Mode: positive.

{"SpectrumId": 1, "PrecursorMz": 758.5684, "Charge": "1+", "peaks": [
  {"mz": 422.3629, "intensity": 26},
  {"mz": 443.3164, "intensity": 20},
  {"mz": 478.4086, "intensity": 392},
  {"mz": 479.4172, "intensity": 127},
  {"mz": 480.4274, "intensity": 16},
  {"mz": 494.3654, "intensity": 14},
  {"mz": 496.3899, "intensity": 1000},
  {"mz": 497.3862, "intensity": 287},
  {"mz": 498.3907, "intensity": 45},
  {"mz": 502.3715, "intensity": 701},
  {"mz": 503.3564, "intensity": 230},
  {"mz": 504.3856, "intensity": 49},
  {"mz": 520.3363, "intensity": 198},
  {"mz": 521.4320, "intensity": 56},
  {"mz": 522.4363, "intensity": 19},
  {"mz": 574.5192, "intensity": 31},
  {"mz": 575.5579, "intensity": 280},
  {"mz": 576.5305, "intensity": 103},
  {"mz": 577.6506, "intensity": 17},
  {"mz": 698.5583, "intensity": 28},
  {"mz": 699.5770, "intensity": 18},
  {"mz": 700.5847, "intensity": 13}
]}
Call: Ion formula probably C42H81NO8P+. This scan alone may not settle the call. Retention time: 13.2 min.

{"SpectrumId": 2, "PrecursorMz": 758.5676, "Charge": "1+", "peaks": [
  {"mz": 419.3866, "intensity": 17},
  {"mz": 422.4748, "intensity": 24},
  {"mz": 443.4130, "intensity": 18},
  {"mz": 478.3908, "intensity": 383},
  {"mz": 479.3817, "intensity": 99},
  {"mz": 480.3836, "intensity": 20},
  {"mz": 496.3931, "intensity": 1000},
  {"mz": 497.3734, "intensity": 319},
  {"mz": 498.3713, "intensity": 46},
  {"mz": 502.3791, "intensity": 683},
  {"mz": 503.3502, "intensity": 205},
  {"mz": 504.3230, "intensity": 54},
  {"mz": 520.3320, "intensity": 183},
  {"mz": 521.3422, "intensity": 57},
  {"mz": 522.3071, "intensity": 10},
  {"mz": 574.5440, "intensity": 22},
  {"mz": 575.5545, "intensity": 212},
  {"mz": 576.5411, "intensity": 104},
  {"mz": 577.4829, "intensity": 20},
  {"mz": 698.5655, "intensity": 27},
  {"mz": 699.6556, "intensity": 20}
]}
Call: Ion formula probably C42H81NO8P+. This scan alone may not settle the call. Retention time: 13.4 min.
Peak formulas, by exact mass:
  m/z 478.3908 C29H52NO4+
  m/z 496.3931 C29H55NO3P+
  m/z 497.3734 C29H54O4P+
  m/z 498.3713 C28H53NO4P+
  m/z 503.3502 C27H52O6P+
  m/z 575.5545 C35H76O3P+

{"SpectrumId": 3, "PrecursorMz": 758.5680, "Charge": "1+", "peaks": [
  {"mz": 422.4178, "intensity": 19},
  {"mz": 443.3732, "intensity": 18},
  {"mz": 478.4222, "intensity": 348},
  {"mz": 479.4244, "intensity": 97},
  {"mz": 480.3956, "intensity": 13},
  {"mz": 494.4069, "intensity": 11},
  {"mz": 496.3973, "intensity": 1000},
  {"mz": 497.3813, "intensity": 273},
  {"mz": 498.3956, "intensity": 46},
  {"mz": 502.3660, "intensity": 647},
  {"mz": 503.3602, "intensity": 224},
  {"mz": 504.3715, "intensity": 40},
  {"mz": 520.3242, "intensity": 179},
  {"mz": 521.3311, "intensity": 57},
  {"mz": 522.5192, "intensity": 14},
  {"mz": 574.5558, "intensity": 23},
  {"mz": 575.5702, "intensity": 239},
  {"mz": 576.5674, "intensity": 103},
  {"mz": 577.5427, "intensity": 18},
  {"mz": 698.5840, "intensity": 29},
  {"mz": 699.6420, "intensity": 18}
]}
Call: Ion formula probably C42H81NO8P+. This scan alone may not settle the call. Retention time: 13.3 min.
Peak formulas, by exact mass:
  m/z 478.4222 C30H56NO3+
  m/z 496.3973 C29H54NO5+
  m/z 498.3956 C25H57NO6P+
  m/z 502.3660 C27H53NO5P+

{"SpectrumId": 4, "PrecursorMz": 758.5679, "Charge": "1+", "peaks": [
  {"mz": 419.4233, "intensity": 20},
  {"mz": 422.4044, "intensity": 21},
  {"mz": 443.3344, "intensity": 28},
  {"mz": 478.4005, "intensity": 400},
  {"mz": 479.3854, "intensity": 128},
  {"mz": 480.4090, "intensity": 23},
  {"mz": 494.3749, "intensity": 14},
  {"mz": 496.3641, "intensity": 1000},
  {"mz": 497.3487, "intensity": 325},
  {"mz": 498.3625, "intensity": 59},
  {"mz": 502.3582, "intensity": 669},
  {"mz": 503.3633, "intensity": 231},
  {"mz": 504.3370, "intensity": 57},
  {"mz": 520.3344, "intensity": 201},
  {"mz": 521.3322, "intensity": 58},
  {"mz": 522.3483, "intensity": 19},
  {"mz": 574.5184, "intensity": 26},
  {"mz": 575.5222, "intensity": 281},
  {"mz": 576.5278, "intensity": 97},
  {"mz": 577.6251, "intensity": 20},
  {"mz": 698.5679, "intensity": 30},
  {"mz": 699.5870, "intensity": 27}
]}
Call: Ion formula probably C42H81NO8P+. This scan alone may not settle the call. Retention time: 13.3 min.

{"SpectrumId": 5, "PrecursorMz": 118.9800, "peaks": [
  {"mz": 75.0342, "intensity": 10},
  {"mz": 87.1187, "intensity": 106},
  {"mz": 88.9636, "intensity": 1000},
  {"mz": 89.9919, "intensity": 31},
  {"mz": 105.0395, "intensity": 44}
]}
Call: Reads as inorganic or metal-containing ion. This scan alone may not settle the call. Retention time: 13.3 min.

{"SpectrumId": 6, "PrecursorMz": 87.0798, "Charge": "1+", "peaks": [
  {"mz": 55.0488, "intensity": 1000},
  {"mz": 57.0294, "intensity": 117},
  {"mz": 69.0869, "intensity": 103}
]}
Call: Ion formula C5H11O+; adduct and structure open. This scan alone may not settle the call. Some main peaks are unassigned, so the spectrum may be mixed. Retention time: 13.3 min.

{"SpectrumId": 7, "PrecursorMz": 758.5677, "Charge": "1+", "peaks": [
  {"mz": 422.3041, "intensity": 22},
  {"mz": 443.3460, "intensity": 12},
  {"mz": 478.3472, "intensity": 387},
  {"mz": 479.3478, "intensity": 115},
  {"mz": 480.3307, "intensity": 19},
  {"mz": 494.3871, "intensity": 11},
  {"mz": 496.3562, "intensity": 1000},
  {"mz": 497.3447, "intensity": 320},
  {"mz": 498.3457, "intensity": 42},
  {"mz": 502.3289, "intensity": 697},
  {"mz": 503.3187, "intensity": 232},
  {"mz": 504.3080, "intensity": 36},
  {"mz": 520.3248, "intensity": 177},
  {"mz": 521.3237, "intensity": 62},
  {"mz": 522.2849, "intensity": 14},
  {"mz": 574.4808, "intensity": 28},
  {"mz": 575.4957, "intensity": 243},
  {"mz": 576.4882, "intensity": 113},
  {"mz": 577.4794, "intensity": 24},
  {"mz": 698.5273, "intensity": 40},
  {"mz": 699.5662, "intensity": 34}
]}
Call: Ion formula probably C42H81NO8P+. This scan alone may not settle the call. Retention time: 13.4 min.
Peak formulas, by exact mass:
  m/z 496.3562 C28H51NO4P+
  m/z 502.3289 C26H49NO6P+
  m/z 521.3237 C26H50O8P+

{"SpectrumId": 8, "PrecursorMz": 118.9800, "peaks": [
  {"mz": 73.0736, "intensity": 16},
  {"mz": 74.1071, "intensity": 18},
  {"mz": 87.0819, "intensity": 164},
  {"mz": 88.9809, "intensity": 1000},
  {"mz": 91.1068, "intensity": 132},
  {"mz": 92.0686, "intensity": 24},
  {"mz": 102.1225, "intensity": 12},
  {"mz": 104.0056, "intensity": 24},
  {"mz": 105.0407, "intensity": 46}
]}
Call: Reads as inorganic or metal-containing ion. This scan alone may not settle the call. Retention time: 13.3 min.

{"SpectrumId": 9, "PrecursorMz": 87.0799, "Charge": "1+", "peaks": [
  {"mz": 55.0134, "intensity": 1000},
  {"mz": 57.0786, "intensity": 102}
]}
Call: Ion formula probably C5H11O+. This scan alone may not settle the call. Some main peaks are unassigned, so the spectrum may be mixed. Retention time: 13.3 min.

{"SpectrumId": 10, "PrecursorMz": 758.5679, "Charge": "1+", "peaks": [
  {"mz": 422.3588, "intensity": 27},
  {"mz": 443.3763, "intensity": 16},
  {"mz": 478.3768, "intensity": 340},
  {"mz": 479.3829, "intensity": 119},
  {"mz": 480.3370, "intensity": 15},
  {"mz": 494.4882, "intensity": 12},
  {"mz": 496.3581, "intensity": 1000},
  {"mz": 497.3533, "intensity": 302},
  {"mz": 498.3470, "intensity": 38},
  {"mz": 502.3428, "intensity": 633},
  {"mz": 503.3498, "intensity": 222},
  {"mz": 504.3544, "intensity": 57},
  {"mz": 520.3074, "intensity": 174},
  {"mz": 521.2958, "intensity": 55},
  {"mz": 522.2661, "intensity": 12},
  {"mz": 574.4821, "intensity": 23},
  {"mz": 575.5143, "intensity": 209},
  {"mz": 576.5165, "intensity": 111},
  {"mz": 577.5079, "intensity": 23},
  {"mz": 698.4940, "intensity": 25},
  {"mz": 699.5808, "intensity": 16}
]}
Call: Ion formula probably C42H81NO8P+. This scan alone may not settle the call. Retention time: 13.3 min.
Peak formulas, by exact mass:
  m/z 496.3581 C28H51NO4P+
  m/z 503.3498 C27H52O6P+
  m/z 520.3074 C25H47NO8P+

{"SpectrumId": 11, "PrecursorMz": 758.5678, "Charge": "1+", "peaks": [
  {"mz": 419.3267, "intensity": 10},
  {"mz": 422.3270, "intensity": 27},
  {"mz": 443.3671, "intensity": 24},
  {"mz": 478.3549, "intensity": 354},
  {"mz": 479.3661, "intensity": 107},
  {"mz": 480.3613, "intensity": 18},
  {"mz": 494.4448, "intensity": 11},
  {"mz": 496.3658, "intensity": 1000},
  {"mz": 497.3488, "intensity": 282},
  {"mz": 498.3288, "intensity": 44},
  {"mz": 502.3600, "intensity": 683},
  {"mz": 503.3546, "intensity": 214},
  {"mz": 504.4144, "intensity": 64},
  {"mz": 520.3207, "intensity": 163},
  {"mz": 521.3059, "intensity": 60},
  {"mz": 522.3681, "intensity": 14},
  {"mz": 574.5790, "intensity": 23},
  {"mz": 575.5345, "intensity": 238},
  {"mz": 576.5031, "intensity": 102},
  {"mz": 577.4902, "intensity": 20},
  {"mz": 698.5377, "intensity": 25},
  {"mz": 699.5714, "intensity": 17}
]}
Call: Ion formula C42H81NO8P+; adduct and structure open. This scan alone may not settle the call. Retention time: 13.3 min.

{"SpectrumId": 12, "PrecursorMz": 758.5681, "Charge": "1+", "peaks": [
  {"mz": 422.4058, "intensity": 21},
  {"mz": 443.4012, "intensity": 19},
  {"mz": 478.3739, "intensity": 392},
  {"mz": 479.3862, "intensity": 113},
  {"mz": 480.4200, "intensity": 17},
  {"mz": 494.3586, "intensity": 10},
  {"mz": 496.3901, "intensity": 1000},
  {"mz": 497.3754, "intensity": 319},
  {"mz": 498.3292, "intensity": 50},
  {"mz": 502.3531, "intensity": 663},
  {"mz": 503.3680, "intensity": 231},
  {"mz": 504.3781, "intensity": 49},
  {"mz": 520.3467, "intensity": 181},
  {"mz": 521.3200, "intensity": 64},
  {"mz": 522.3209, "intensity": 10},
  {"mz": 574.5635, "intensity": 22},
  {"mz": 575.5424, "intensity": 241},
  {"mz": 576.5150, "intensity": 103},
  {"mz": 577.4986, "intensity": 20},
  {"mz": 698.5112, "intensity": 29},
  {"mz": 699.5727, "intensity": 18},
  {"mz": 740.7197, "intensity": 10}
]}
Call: A weak lead: PC 34:2, C42H80NO8P, [M+H]+. This scan alone may not settle the call. Retention time: 13.3 min.
Peak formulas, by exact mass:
  m/z 479.3862 C26H56O5P+
  m/z 496.3901 C29H55NO3P+
  m/z 497.3754 C29H54O4P+
  m/z 502.3531 C23H53NO8P+
  m/z 504.3781 C27H55NO5P+
  m/z 521.3200 C26H50O8P+
  m/z 575.5424 C38H71O3+

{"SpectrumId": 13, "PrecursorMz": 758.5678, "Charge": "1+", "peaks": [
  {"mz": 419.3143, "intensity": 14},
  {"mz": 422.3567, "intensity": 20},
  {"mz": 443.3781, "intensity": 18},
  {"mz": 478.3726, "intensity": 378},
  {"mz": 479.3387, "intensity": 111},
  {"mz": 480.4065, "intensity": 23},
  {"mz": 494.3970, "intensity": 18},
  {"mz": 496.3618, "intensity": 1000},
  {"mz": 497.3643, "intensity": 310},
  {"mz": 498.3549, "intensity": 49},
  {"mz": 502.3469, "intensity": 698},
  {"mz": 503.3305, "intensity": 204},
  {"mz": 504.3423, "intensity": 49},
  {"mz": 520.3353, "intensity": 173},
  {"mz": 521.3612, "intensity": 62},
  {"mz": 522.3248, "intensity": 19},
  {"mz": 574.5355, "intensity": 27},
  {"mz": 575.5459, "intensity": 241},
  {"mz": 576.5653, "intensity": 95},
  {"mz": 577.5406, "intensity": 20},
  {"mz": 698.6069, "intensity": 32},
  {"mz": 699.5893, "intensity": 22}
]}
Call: Ion formula probably C42H81NO8P+. Retention time: 13.2 min.

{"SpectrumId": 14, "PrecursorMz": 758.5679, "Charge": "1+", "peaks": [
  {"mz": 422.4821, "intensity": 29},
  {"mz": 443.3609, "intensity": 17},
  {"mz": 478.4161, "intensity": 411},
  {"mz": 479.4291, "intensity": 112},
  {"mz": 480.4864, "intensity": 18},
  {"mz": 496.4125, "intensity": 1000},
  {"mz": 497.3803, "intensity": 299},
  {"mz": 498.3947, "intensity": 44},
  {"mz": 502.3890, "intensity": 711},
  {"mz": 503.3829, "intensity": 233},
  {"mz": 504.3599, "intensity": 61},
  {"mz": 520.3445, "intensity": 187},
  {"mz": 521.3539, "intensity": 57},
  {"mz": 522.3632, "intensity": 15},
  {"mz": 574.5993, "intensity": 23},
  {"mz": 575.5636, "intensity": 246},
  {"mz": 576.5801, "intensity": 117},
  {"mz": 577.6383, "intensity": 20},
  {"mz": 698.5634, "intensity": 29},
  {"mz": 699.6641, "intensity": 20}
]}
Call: Ion formula probably C42H81NO8P+. This scan alone may not settle the call. Retention time: 13.3 min.
Peak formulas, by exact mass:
  m/z 496.4125 C26H59NO5P+
  m/z 498.3947 C25H57NO6P+
  m/z 503.3829 C28H56O5P+
  m/z 520.3445 C26H51NO7P+

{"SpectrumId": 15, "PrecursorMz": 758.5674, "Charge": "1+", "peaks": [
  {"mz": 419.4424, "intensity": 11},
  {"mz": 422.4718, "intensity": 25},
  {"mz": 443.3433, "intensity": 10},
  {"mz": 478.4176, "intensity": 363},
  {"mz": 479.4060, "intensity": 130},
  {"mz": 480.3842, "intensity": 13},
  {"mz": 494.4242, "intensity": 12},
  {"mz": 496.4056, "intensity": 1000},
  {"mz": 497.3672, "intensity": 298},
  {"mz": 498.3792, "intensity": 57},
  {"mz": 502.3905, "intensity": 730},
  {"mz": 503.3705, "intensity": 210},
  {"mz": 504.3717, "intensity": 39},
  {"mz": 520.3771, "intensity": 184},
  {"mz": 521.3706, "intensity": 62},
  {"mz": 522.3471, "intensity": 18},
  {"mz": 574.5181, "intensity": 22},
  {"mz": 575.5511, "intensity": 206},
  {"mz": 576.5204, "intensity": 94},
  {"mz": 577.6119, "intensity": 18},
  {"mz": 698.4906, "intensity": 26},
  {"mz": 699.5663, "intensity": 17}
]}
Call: A weak lead: PC 34:2, C42H80NO8P, [M+H]+. This scan alone may not settle the call. Retention time: 13.3 min.
Peak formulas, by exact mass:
  m/z 520.3771 C27H55NO6P+
  m/z 575.5511 C35H76O3P+

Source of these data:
Species: Homo sapiens
Acquired on: LTQ Orbitrap Velos (Thermo Scientific)
Material: maternal plasma
Dataset: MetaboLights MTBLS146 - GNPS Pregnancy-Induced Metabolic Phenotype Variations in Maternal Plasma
